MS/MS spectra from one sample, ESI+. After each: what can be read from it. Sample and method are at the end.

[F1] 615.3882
Vs 60-100% at m/z 615.3864 [C34H56NaO8+ precursor].
S 25-60% at m/z 199.0206 [C6H8NaO6+].
M 5-25% at m/z 439.3549.
W 0-5% at m/z 181.0104 [C6H6NaO5+] 337.2336 [C18H34NaO4+] 440.3564 46.0653 317.2057 335.2176 281.2451 200.0248.
ID: Ion formula probably C34H56NaO8+.

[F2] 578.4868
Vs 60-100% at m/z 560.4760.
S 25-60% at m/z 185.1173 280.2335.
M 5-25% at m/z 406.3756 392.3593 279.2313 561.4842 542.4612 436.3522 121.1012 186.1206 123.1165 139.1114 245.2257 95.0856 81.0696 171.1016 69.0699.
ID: Losses from the precursor: H2O to 560.4760. Small ions: 171.1016 C9H15O3+, 139.1114 C9H15O+, 123.1165 C9H15+, 121.1012 C9H13+, 95.0856 C7H11+, 81.0696 C6H9+, 69.0699 C5H9+.

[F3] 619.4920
Vs 60-100% at m/z 619.4890 [C36H68NaO6+ precursor].
M 5-25% at m/z 339.2491 [C18H36NaO4+].
W 0-5% at m/z 340.2518 337.2346 [C18H34NaO4+] 338.2370.
ID: Ion formula probably C36H68NaO6+.

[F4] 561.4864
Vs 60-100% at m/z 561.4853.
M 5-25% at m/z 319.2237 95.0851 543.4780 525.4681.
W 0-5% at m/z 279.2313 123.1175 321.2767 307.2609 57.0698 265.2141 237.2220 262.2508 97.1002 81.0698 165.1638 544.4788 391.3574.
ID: Ion formula probably C36H65O4+.

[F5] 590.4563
Vs 60-100% at m/z 590.4534 [C32H65NO6P+ precursor] 104.1074 [C5H14NO+].
W 0-5% at m/z 184.0725 [C5H15NO4P+] 86.0964 555.4395 124.9995 60.0814 573.4513 95.0859 537.4306.
ID: Tentatively the lipid LPC O-24:2 (C32H64NO6P, [M+H]+).

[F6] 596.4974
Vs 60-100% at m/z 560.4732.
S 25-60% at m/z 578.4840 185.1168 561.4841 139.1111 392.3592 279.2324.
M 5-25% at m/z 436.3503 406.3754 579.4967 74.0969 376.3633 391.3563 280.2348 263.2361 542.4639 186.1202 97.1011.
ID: Losses from the precursor: H2O to 578.4840, 3 H2O to 542.4639. Small ions: 97.1011 C7H13+, 74.0969 C4H12N+.

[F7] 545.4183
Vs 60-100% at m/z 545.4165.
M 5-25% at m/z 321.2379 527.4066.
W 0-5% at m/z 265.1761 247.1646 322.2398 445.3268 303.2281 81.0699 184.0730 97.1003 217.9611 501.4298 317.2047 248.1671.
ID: Losses from the precursor: H2O to 527.4066. Small ions: 81.0699 C6H9+.

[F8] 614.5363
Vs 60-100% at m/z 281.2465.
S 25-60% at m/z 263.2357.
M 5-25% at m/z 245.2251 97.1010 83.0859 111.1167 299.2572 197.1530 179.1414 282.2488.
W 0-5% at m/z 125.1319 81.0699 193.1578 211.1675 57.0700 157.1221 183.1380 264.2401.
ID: Candidate ion formulas, none certain: C36H72NO6+, score 0.72. The first would be C36H68O6 as [M+NH4]+. If C36H72NO6+: main product ions: 299.2572 C18H35O3+, 281.2465 C18H33O2+, 263.2357 C18H31O+, 245.2251 C18H29+, 197.1530 C12H21O2+, 193.1578 C13H21O+, 125.1319 C9H17+, 111.1167 C8H15+, 97.1010 C7H13+, 83.0859 C6H11+, 81.0699 C6H9+.

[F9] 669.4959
Vs 60-100% at m/z 669.4933 [C35H71N2NaO6P+ precursor].
S 25-60% at m/z 610.4193 [C32H62NNaO6P+ (C3H9N lost)].
M 5-25% at m/z 486.4268 [C30H57NNaO2+] 86.0966 [C5H12N+] 611.4221.
W 0-5% at m/z 146.9814 [C2H5NaO4P+] 487.4291 74.0965.
ID: Tentatively the lipid SM 30:1;O2 (C35H71N2O6P, [M+Na]+).

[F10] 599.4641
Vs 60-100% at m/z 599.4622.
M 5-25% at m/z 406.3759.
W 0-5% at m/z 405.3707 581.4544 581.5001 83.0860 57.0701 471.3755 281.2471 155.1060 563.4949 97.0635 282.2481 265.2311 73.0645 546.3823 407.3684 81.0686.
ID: Small ions: 155.1060 C9H15O2+, 83.0860 C6H11+, 73.0645 C4H9O+, 57.0701 C4H9+. Candidate ion formulas, none certain: C36H64NaO5+, score 0.17.

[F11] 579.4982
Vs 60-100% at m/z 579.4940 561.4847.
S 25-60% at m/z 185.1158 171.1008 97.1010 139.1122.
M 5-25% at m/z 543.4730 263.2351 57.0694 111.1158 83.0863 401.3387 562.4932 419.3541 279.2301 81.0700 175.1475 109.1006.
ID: Losses from the precursor: H2O to 561.4847. Small ions: 109.1006 C8H13+, 97.1010 C7H13+, 81.0700 C6H9+, 57.0694 C4H9+.

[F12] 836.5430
Vs 60-100% at m/z 836.5389 [C46H79NO10P+ precursor].
M 5-25% at m/z 777.4645 653.4707.
W 0-5% at m/z 86.0969 184.0725 [C5H15NO4P+] 778.4727 [C43H71O10P+•] 654.4708 818.5244 457.6880 620.3393 754.5379 748.4401 751.8193 223.1270.
ID: Ion formula probably C46H79NO10P+. The call may need more than this one scan.

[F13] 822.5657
Vs 60-100% at m/z 804.5520 [C46H79NO8P+ (H2O lost)] 184.0725 [C5H15NO4P+].
M 5-25% at m/z 805.5551.
W 0-5% at m/z 763.4764 639.4819 86.0965 185.0750.
ID: Probably PC 38:6;O, C46H80NO9P, as [M+H]+.

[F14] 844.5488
Vs 60-100% at m/z 844.5450 [C46H80NNaO9P+ precursor].
M 5-25% at m/z 785.4716 [C43H71NaO9P+ (C3H9N lost)] 184.0718 [C9H12O4+•] 808.5771 661.4761.
W 0-5% at m/z 826.5883 86.0973 786.4735 662.4809 676.4359 784.4442 675.4500 [C43H64O4P+] 826.5340 [C46H78NNaO8P+ (H2O lost)] 809.5723 186.0749 124.9986 65.0378 [C5H5+] 768.4734.
ID: Probably PC 38:6;O, C46H80NO9P, as [M+Na]+.

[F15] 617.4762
Vs 60-100% at m/z 617.4741 [C36H66NaO6+ precursor].
M 5-25% at m/z 337.2337 [C18H34NaO4+].
W 0-5% at m/z 335.2180 [C18H32NaO4+] 338.2376 339.2474 319.2231.
ID: Ion formula probably C36H66NaO6+.

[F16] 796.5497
Vs 60-100% at m/z 184.0726 [C5H15NO4P+] 778.5364 [C44H77NO8P+ (H2O lost)].
S 25-60% at m/z 796.5465 [C44H79NO9P+ precursor].
M 5-25% at m/z 779.5394.
W 0-5% at m/z 185.0758 86.0962.
ID: Probably PC 36:5;O, C44H78NO9P, as [M+H]+.

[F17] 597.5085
Vs 60-100% at m/z 561.4871 [C36H65O4+ (2 H2O lost)] 579.4948 [C36H67O5+ (H2O lost)].
S 25-60% at m/z 281.2475 [C18H33O2+] 171.1012 [C9H15O3+] 97.1012 [C7H13+].
M 5-25% at m/z 263.2356 [C18H31O+] 195.0985 245.2251 [C18H29+] 199.1322 [C11H19O3+] 83.0854 [C6H11+] 580.4948 562.4899 111.1165 [C8H15+] 57.0706 [C4H9+] 279.2299 155.1059 [C9H15O2+] 579.4374 69.0701 [C5H9+].
ID: Ion formula probably C36H69O6+. The call may need more than this one scan.

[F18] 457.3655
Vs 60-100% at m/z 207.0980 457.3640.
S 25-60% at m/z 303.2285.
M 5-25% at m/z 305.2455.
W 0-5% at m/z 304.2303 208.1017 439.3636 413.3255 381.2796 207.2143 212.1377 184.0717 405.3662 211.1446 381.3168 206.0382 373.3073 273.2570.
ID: Candidate ion formulas, none certain: C28H50NaO3+, score 0.08.

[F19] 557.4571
Vs 60-100% at m/z 557.4541 [C36H61O4+ precursor].
M 5-25% at m/z 539.4453 [C36H59O3+ (H2O lost)] 521.4330 [C36H57O2+ (2 H2O lost)] 279.2290.
W 0-5% at m/z 95.0855 [C7H11+] 109.1013 [C8H13+] 265.2137 97.1011 [C7H13+] 305.2437 171.1046 69.0696 [C5H9+] 81.0699 [C6H9+] 511.4496 [C35H59O2+ (CH2O2 lost)] 155.1070 [C9H15O2+] 522.4293 137.1320 [C10H17+] 113.0589 [C6H9O2+] 119.0848 [C9H11+].
ID: Ion formula probably C36H61O4+.

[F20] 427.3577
Vs 60-100% at m/z 165.0905 [C10H13O2+].
M 5-25% at m/z 427.3565 [C29H47O2+ precursor] 69.0699 [C5H9+] 83.0858 [C6H11+] 205.1216 [C13H17O2+] 191.1061 [C12H15O2+] 97.1013 [C7H13+] 149.0950 [C10H13O+] 57.0701 [C4H9+] 163.1111 [C11H15O+] 203.1058 [C13H15O2+] 109.1008 [C8H13+] 177.0910 [C11H13O2+] 71.0860 [C5H11+] 95.0859 [C7H11+] 111.1168 [C8H15+] 55.0545 [C4H7+] 219.1368 [C14H19O2+].
ID: Likely formula C29H46O2 ([M+H]+, ion C29H47O2+). Likely class: Prenol lipids.
Chance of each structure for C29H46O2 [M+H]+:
CC(C)=CCCC(C)=CCCC(C)CCCC1(C)CCc2c(C)c(O)c(C)c(C)c2O1, p=0.49
other, p=0.51

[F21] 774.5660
Vs 60-100% at m/z 184.0727 [C5H15NO4P+] 774.5631 [C42H81NO9P+ precursor].
S 25-60% at m/z 756.5504 [C42H79NO8P+ (H2O lost)].
M 5-25% at m/z 757.5546.
W 0-5% at m/z 185.0751 124.9987 729.4399 728.4490 740.5183 492.2378 491.2283.
ID: Likely formula C42H80NO9P ([M+H]+, ion C42H81NO9P+). Likely class: Glycerophospholipids.

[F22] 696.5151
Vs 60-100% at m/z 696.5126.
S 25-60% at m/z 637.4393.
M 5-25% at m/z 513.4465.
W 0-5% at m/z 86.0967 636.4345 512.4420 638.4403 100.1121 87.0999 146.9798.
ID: Losses from the precursor: C3H9N to 637.4393. Small ions: 86.0967 C5H12N+.

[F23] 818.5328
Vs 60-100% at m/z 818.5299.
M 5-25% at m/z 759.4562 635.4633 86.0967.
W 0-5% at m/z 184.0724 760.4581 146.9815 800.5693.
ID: Losses from the precursor: C3H9N to 759.4562. Small ions: 86.0967 C5H12N+.

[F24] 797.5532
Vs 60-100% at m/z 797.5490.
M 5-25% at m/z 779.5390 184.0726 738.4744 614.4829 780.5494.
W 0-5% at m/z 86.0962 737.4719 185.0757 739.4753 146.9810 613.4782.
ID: Losses from the precursor: H2O to 779.5390. Small ions: 86.0962 C5H12N+.

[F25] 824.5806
Vs 60-100% at m/z 806.5649 [C46H81NO8P+ (H2O lost)] 184.0727 [C5H15NO4P+].
M 5-25% at m/z 824.5735 [C46H83NO9P+ precursor] 807.5676 86.0962 [C5H12N+] 185.0750.
W 0-5% at m/z 186.0776 815.9899 757.5692 804.5454 716.4143 715.3282 104.1034.
ID: Probably PC 38:5;O, C46H82NO9P, as [M+H]+.

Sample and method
Species: Homo sapiens
Acquired on: 6545 Q-TOF LC/MS
Project: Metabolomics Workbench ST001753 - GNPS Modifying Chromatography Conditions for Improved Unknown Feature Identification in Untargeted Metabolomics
Tags: GNPS
